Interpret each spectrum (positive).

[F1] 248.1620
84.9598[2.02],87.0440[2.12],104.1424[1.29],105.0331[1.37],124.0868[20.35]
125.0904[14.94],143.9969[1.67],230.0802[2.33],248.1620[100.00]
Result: Best ion formula, uncertain: C13H23NNaO2+. This ion alone may not settle the call. Retention time: 7.4 min.
Assigned peaks: m/z 87.0440 C4H7O2+ | m/z 105.0331 C7H5O+ | m/z 248.1620 precursor

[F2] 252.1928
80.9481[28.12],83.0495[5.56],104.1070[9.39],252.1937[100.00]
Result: Composition C13H27NNaO2+; not identified further. This ion alone may not settle the call. Retention time: 7.5 min.

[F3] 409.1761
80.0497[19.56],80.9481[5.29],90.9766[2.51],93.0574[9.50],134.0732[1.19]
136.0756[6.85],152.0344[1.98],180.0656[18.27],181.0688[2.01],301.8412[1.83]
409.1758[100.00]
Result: Best ion formula, uncertain: C23H25N2O5+. Likely class: Benzene and substituted derivatives. Retention time: 7.5 min.
Assigned peaks: m/z 80.0497 C5H6N+ | m/z 93.0574 C6H7N+• | m/z 136.0756 C8H10NO+ | m/z 152.0344 C7H6NO3+ | m/z 180.0656 C9H10NO3+ | m/z 409.1758 precursor

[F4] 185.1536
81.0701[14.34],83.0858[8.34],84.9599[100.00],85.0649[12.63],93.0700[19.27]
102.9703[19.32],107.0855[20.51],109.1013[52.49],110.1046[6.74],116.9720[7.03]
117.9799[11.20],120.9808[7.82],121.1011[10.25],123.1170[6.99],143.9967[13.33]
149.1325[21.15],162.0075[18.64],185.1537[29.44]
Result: Best ion formula, uncertain: C11H21O2+. This spectrum alone may not be enough to confirm it. Retention time: 7.6 min.

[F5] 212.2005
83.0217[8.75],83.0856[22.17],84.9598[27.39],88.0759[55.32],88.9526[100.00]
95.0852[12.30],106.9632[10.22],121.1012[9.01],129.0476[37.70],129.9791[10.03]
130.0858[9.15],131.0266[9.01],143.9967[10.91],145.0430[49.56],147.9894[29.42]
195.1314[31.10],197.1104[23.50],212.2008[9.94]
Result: C13H26NO+; most likely C13H25NO as [M+H]+. No structure assigned. Much of the strong signal is not assigned to this ion. Retention time: 7.6 min.

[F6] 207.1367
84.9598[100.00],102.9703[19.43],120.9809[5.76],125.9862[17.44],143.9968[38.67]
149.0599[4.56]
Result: Best ion formula, uncertain: C13H19O2+. A better scan would help confirm this. Much of the strong signal is not assigned to this ion. Retention time: 7.6 min.

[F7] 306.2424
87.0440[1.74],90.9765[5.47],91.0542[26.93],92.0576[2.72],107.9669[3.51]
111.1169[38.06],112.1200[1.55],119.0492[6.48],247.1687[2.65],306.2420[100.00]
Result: Best ion formula, uncertain: C19H32NO2+. Retention time: 7.7 min.
Assigned peaks: m/z 87.0440 C4H7O2+ | m/z 91.0542 C7H7+ | m/z 111.1169 C8H15+ | m/z 119.0492 C8H7O+ | m/z 247.1687 C16H23O2+ | m/z 306.2420 precursor

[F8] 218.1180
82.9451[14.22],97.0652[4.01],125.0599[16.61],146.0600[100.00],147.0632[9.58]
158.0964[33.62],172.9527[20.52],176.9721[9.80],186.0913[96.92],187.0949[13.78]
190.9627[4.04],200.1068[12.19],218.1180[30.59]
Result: C13H16NO2+; most likely C13H15NO2 as [M+H]+. No structure assigned. Retention time: 7.7 min.
Assigned peaks: m/z 97.0652 C6H9O+ | m/z 125.0599 C7H9O2+ | m/z 146.0600 C9H8NO+ | m/z 158.0964 C11H12N+ | m/z 186.0913 C12H12NO+ | m/z 200.1068 C13H14NO+ | m/z 218.1180 precursor

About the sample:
Mass spectrometer: Q Exactive
Sample metadata: method: positive mode; run type: blank
Dataset: Marine DOM Hawaii K-Bay Survey
